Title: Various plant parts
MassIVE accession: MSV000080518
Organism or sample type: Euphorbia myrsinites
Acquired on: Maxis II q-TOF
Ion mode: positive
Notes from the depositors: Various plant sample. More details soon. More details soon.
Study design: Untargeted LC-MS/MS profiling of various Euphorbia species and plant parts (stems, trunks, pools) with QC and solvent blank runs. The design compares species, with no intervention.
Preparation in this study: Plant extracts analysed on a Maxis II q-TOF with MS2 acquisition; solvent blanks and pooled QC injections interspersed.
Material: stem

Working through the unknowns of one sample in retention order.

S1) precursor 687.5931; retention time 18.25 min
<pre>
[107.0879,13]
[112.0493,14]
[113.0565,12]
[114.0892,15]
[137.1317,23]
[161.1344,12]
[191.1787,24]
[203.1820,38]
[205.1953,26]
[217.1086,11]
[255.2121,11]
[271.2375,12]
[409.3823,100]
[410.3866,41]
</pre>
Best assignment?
Ion formula probably C44H79O5+. A better scan would help confirm this.
Peak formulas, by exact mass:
409.3823: C30H49+
255.2121: C19H27+
217.1086: C10H17O5+
205.1953: C15H25+
191.1787: C14H23+
137.1317: C10H17+

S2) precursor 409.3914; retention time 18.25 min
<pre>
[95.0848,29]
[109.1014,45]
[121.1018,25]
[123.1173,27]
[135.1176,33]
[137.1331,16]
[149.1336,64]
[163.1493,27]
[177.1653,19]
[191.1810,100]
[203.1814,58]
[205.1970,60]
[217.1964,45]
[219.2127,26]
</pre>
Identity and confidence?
The ion at 205.1970 would be the monomer if this is a proton-bound dimer. Fragments with one fitting formula: 163.1493 C12H19+, 149.1336 C11H17+, 137.1331 C10H17+, 135.1176 C10H15+, 123.1173 C9H15+, 121.1018 C9H13+. No formula scored well. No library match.

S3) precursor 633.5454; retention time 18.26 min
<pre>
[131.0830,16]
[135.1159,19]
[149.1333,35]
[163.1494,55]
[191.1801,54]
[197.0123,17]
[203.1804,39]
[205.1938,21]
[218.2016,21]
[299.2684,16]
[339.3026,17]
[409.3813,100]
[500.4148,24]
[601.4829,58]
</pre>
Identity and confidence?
Ion formula probably C40H73O5+.
Candidates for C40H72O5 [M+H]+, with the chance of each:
CCCCCCCCCC(=O)OC1CCC2(C)C(CCC3(C)C2CC(O)C2C(C(C)(O)CCCC(C)(C)O)CCC23C)C1(C)C (0.14)
CCCCCCCCCC(=O)OC1CC2C3(C)CCC(O)C(C)(C)C3CCC2(C)C2(C)CCC(C(C)(O)CCCC(C)(C)O)C12 (0.11)
something else (0.75)
Peak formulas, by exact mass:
339.3026: C25H39+
205.1938: C15H25+
203.1804: C15H23+
191.1801: C14H23+
163.1494: C12H19+
149.1333: C11H17+
135.1159: C10H15+
